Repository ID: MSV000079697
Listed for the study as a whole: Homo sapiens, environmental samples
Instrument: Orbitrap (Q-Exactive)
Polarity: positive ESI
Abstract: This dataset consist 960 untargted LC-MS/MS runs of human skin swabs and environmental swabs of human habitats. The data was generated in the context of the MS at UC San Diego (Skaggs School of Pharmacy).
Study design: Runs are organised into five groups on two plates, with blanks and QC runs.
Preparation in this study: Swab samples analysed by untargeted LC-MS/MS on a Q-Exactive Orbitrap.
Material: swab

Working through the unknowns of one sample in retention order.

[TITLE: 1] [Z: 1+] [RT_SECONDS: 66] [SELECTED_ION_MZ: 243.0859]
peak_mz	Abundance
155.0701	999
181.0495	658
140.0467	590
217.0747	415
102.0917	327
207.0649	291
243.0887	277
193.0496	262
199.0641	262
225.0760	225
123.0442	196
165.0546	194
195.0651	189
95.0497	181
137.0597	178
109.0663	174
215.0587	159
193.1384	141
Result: [M+H]+ of C11H14O6; best candidate, uncertain: 2,3-dihydroxy-1-(4-hydroxy-3,5-dimethoxyphenyl)propan-1-one, COc1cc(C(=O)C(O)CO)cc(OC)c1O.
Candidates for C11H14O6 [M+H]+, with the chance of each: 2,3-dihydroxy-1-(4-hydroxy-3,5-dimethoxyphenyl)propan-1-one, COc1cc(C(=O)C(O)CO)cc(OC)c1O 0.58 | methyl 2-hydroxy-2-(4-hydroxy-3,5-dimethoxyphenyl)acetate, COC(=O)C(O)c1cc(OC)c(O)c(OC)c1 0.04 | syringylglycerol, COc1cc(C(=O)OCCO)cc(OC)c1O 0.03 | not listed 0.35
Fragment ions: 243.0887: C11H15O6+ (precursor) | 225.0760: C11H13O5+ (H2O lost) | 207.0649: C11H11O4+ (2 H2O lost) | 195.0651: C10H11O4+ (CH4O2 lost) | 193.0496: C10H9O4+ (CH6O2 lost) | 181.0495: C9H9O4+ (C2H6O2 lost) | 165.0546: C9H9O3+ (C2H6O3 lost) | 155.0701: C8H11O3+ (C3H4O3 lost) | 140.0467: C7H8O3+• | 137.0597: C8H9O2+ | 123.0442: C7H7O2+ | 95.0497: C6H7O+

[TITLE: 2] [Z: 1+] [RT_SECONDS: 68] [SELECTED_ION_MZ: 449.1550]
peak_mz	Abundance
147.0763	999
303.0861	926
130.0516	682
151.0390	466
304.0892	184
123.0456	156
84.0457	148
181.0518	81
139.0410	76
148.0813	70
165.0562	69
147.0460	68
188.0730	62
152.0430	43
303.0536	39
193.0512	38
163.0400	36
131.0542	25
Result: Likely formula C21H24N2O9 ([M+H]+, ion C21H25N2O9+).
Candidates for C21H24N2O9 [M+H]+, with the chance of each: NC(=O)CCC(NCc1c(O)cc(O)c2c1OC(c1ccc(O)c(O)c1)C(O)C2)C(=O)O (in silico) 0.15 | not listed 0.85
Fragment ions: 303.0861: C16H15O6+ | 151.0390: C8H7O3+ | 147.0763: C5H11N2O3+ | 130.0516: C8H6N2+•

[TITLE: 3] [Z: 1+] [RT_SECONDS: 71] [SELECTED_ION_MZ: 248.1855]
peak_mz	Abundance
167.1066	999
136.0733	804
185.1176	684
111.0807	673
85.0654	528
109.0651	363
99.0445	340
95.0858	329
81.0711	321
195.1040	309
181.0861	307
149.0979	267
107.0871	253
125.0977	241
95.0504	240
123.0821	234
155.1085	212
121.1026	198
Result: Best ion formula, uncertain: C12H26NO4+.
Fragment ions: 185.1176: C10H17O3+ (C2H9NO lost) | 167.1066: C10H15O2+ (C2H11NO2 lost) | 111.0807: C7H11O+ | 109.0651: C7H9O+ | 99.0445: C5H7O2+ | 95.0858: C7H11+ | 85.0654: C5H9O+

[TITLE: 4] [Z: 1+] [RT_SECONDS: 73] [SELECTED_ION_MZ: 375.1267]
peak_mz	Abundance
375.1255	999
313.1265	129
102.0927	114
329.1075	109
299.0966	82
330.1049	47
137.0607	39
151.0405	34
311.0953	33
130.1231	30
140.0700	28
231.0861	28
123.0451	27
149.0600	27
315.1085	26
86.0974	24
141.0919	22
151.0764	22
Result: Losses from the precursor: CH3NO to 330.1049. By mass alone: 130.1231 C7H16NO+. No confident formula. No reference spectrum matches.

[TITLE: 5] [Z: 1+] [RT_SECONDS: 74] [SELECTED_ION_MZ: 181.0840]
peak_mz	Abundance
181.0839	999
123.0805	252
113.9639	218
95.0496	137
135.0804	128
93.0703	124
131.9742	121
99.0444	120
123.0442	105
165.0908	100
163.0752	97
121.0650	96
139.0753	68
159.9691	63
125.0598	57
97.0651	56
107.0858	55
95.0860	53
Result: Best ion formula, uncertain: C8H14NaO3+. This spectrum alone may not be enough to confirm it.
Fragment ions: 181.0839: C8H14NaO3+ (precursor) | 139.0753: C8H11O2+ (H3NaO lost) | 125.0598: C7H9O2+ (CH5NaO lost) | 121.0650: C8H9O+ (H5NaO2 lost) | 107.0858: C8H11+ (H3NaO3 lost) | 99.0444: C5H7O2+ (C3H7NaO lost) | 97.0651: C6H9O+ (C2H5NaO2 lost) | 95.0860: C7H11+ (CH3NaO3 lost) | 95.0496: C6H7O+ (C2H7NaO2 lost) | 93.0703: C7H9+ (CH5NaO3 lost)

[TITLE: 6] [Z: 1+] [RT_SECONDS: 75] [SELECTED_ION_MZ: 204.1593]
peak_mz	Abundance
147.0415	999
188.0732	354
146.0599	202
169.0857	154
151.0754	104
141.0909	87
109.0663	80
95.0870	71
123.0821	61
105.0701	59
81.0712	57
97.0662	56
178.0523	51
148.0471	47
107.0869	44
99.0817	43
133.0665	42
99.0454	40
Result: Best ion formula, uncertain: C10H22NO3+. This scan alone may not settle the call. Some main peaks are unassigned, so the spectrum may be mixed.

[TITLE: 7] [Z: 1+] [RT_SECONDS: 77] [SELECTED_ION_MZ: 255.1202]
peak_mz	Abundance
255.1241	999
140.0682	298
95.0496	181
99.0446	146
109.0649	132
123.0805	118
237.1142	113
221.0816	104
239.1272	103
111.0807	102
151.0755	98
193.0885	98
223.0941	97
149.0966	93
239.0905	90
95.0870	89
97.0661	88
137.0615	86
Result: Losses from the precursor: CH4O to 223.0941. By mass alone: 111.0807 C7H11O+, 99.0446 C5H7O2+. No confident formula. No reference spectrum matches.

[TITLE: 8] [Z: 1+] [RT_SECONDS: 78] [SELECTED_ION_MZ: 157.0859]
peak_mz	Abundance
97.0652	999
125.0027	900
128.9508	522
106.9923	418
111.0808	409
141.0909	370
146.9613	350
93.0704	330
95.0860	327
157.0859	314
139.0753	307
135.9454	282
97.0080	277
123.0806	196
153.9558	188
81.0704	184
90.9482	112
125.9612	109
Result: Likely formula C8H12O3 ([M+H]+, ion C8H13O3+).

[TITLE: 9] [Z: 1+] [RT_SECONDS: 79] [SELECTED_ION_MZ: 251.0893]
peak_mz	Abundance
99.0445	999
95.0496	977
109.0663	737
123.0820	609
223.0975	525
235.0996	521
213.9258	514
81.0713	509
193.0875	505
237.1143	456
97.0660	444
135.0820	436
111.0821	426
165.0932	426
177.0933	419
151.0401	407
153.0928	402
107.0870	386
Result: The ion is C11H16NaO5+. This ion alone may not settle the call.

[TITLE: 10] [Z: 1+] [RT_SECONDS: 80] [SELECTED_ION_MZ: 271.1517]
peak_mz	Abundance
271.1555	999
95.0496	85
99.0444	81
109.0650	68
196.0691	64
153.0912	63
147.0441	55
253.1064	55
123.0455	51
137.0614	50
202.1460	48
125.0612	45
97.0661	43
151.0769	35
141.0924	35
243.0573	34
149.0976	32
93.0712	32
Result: No confident formula. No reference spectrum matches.

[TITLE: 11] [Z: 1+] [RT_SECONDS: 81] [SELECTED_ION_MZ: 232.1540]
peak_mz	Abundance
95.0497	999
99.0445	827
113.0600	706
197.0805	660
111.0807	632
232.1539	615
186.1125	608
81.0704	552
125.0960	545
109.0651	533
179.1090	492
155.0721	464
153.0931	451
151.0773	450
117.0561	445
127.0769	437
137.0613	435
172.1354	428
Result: The ion is C11H22NO4+.

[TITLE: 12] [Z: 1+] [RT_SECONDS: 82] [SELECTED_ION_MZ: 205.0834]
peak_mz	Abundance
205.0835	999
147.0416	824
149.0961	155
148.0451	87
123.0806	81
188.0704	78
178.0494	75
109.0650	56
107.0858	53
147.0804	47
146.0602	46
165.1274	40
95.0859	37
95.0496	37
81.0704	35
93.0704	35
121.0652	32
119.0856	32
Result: Best ion formula, uncertain: C10H14NaO3+.
Fragment ions: 205.0835: C10H14NaO3+ (precursor) | 147.0804: C10H11O+ (H3NaO2 lost) | 147.0416: C7H8NaO2+ (C3H6O lost) | 109.0650: C7H9O+ (C3H5NaO2 lost) | 107.0858: C8H11+ (C2H3NaO3 lost) | 95.0859: C7H11+ | 95.0496: C6H7O+ | 93.0704: C7H9+ | 81.0704: C6H9+

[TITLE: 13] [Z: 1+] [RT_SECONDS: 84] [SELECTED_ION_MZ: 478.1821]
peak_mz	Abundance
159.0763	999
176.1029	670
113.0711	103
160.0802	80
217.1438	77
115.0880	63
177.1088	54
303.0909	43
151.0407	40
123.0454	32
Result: By mass alone: 159.0763 C6H11N2O3+, 113.0711 C5H9N2O+. No confident formula. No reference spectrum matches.

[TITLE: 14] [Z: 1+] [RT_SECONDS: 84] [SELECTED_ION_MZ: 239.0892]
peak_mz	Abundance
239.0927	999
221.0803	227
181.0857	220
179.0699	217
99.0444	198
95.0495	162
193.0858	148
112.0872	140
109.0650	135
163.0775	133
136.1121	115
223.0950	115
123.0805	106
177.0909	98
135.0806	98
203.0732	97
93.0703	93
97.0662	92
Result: Best ion formula, uncertain: C12H15O5+.
Fragment ions: 239.0927: C12H15O5+ (precursor) | 221.0803: C12H13O4+ (H2O lost) | 193.0858: C11H13O3+ (CH2O2 lost) | 181.0857: C10H13O3+ (C2H2O2 lost) | 179.0699: C10H11O3+ (C2H4O2 lost) | 177.0909: C11H13O2+ (CH2O3 lost) | 109.0650: C7H9O+ | 99.0444: C5H7O2+ | 95.0495: C6H7O+ | 93.0703: C7H9+

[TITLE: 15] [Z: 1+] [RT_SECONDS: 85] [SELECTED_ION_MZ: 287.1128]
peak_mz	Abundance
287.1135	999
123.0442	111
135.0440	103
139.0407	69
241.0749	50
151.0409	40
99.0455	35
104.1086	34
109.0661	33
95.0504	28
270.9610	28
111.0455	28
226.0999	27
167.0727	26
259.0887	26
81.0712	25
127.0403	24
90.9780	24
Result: Best ion formula, uncertain: C13H19O7+.

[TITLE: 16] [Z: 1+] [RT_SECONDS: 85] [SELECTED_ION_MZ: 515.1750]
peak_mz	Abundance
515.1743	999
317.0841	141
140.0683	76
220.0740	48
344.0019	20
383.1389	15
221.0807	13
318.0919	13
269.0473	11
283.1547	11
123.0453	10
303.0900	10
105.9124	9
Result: Best ion formula, uncertain: C21H32NaO13+. This scan alone may not settle the call.
Candidates for C21H32O13 [M+Na]+, with the chance of each: COc1cc(COC2OC(COC3OCC(O)(CO)C3O)C(O)C(O)C2O)cc(OC)c1OC 0.20 | not listed 0.80
Fragment ions: 515.1743: C21H32NaO13+ (precursor) | 317.0841: C11H18NaO9+ | 283.1547: C15H23O5+ | 269.0473: C6H14NaO10+ | 221.0807: C12H13O4+ | 220.0740: C12H12O4+•

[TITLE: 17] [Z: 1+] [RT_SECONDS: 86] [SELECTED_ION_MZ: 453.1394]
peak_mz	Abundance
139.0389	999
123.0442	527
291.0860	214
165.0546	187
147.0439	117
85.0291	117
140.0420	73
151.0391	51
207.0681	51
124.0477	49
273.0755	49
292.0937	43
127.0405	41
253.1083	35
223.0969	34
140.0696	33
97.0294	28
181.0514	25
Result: Tentatively Catechin 7-O-glucopyranoside, OCC1OC(Oc2cc(O)c3c(c2)OC(c2ccc(O)c(O)c2)C(O)C3)C(O)C(O)C1O or a related isomer (C21H24O11, [M+H]+). Class: Flavonoids.
Candidates for C21H24O11 [M+H]+, with the chance of each: Catechin 7-O-glucopyranoside, OCC1OC(Oc2cc(O)c3c(c2)OC(c2ccc(O)c(O)c2)C(O)C3)C(O)C(O)C1O 0.50 | Catechin-5-O-glucoside, OCC1OC(Oc2cc(O)cc3c2CC(O)C(c2ccc(O)c(O)c2)O3)C(O)C(O)C1O 0.17 | Catechin 4'-O-glucopyranoside, OCC1OC(Oc2ccc(C3Oc4cc(O)cc(O)c4CC3O)cc2O)C(O)C(O)C1O 0.07 | Catechin 3'-glucoside, OCC1OC(Oc2cc(C3Oc4cc(O)cc(O)c4CC3O)ccc2O)C(O)C(O)C1O 0.05 | not listed 0.21
Fragment ions: 291.0860: C15H15O6+ | 273.0755: C15H13O5+ | 165.0546: C9H9O3+ | 151.0391: C8H7O3+ | 147.0439: C9H7O2+ | 139.0389: C7H7O3+ | 123.0442: C7H7O2+ | 85.0291: C4H5O2+

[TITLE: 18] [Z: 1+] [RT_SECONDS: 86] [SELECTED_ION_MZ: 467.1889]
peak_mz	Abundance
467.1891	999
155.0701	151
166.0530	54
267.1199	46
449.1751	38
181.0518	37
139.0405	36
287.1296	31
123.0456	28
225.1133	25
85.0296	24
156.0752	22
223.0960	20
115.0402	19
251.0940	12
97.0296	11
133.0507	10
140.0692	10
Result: Best ion formula, uncertain: C21H32NaO10+. This scan alone may not settle the call.

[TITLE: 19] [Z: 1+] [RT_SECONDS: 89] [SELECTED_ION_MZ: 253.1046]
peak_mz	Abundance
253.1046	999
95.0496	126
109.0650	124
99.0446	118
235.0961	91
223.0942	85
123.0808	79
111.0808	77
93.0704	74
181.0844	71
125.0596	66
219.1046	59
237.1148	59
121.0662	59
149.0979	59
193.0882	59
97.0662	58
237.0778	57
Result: Best ion formula, uncertain: C11H18NaO5+.

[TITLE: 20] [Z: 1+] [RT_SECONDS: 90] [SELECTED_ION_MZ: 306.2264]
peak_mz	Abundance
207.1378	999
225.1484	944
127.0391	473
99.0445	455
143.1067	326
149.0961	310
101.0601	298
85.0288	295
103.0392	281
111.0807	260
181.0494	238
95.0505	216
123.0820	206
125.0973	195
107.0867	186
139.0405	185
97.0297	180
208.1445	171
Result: By mass alone: 143.1067 C8H15O2+, 103.0392 C4H7O3+, 101.0601 C5H9O2+, 99.0445 C5H7O2+, 85.0288 C4H5O2+. No confident formula. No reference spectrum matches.

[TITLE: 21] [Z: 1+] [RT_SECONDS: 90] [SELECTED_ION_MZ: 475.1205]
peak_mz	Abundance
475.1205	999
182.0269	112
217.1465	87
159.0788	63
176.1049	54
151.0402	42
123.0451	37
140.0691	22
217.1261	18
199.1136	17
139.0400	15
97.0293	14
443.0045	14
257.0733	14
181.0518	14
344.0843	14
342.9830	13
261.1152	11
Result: The ion is C21H24NaO11+. This ion alone may not settle the call.

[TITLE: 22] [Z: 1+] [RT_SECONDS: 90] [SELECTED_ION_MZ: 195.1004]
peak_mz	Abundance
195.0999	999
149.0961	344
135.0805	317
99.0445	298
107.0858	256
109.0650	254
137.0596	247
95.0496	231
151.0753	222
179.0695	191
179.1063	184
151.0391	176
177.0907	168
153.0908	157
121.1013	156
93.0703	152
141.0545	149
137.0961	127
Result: Losses from the precursor: H2O to 177.0907. By mass alone: 141.0545 C7H9O3+, 137.0961 C9H13O+, 109.0650 C7H9O+, 107.0858 C8H11+, 99.0445 C5H7O2+, 95.0496 C6H7O+, 93.0703 C7H9+. No confident formula. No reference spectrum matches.

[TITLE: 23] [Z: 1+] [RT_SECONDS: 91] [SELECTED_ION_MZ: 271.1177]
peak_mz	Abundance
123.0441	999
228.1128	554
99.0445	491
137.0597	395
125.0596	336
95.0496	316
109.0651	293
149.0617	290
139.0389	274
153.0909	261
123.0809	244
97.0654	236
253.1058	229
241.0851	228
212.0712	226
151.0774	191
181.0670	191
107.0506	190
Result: Losses from the precursor: HNCO to 228.1128, C6H10O4 to 125.0596, C6H10O5 to 109.0651. By mass alone: 139.0389 C7H7O3+, 125.0596 C7H9O2+, 123.0441 C7H7O2+, 109.0651 C7H9O+, 99.0445 C5H7O2+, 97.0654 C6H9O+, 95.0496 C6H7O+. No confident formula. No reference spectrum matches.

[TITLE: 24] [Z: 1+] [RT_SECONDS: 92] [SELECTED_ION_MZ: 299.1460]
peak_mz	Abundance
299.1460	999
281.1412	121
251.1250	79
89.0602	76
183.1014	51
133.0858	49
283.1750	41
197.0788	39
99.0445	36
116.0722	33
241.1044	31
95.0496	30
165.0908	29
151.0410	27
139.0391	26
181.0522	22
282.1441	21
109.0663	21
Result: By mass alone: 99.0445 C5H7O2+, 95.0496 C6H7O+, 89.0602 C4H9O2+. Possible markers: 89.0602 (polyethylene glycol unit). No confident formula. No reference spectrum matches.

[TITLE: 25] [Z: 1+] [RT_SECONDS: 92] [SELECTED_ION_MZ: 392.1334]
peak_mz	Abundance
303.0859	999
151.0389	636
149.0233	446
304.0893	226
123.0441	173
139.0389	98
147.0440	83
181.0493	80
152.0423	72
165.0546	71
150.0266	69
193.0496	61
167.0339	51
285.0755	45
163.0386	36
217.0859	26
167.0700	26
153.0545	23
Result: Likely formula C19H18O8 ([M+NH4]+, ion C19H22NO8+).
Fragment ions: 303.0859: C16H15O6+ (C3H7NO2 lost) | 285.0755: C16H13O5+ | 193.0496: C10H9O4+ | 181.0493: C9H9O4+ | 167.0339: C8H7O4+ | 165.0546: C9H9O3+ | 151.0389: C8H7O3+ | 149.0233: C8H5O3+ | 147.0440: C9H7O2+ | 139.0389: C7H7O3+ | 123.0441: C7H7O2+
